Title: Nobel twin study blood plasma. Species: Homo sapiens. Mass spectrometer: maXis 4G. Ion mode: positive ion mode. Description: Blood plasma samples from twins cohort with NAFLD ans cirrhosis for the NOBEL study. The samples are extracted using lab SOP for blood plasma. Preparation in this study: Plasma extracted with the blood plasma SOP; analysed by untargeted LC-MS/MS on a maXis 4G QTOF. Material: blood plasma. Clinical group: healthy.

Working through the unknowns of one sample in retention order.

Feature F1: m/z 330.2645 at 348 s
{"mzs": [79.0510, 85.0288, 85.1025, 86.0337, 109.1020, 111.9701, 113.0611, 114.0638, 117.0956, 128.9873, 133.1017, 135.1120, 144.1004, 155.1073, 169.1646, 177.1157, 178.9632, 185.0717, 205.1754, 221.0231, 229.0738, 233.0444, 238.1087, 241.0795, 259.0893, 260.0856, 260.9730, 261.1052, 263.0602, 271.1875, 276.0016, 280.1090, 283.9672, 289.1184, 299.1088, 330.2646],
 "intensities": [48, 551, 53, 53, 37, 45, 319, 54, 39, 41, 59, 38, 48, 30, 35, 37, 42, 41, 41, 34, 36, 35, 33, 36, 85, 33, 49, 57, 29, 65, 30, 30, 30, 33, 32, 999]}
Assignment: Best ion formula, uncertain: C18H36NO4+.
Fragment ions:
  85.0288 = C4H5O2+
  109.1020 = C8H13+
  133.1017 = C10H13+
  155.1073 = C9H15O2+
  330.2646 = C18H36NO4+ (precursor)

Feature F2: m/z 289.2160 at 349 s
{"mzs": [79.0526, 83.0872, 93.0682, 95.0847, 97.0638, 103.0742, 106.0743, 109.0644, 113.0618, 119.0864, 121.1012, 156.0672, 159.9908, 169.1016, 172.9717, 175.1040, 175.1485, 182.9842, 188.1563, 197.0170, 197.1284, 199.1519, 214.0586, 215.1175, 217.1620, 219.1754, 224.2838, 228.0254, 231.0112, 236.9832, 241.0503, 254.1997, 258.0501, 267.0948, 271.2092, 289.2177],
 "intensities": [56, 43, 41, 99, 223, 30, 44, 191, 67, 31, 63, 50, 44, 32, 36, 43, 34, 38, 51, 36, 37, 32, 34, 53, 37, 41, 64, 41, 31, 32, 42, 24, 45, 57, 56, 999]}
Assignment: Ion formula C19H29O2+; adduct and structure open.

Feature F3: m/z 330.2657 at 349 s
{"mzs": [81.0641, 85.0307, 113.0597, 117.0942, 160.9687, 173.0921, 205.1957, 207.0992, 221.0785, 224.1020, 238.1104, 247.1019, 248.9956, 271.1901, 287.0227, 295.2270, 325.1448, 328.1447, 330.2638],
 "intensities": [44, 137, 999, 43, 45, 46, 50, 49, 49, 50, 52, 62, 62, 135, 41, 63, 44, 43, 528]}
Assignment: Best ion formula, uncertain: C18H36NO4+. A better scan would help confirm this.
Fragment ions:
  113.0597 = C6H9O2+
  205.1957 = C15H25+
  271.1901 = C15H27O4+ (C3H9N lost)
  295.2270 = C18H31O3+ (H2O + NH3 lost)
  330.2638 = C18H36NO4+ (precursor)
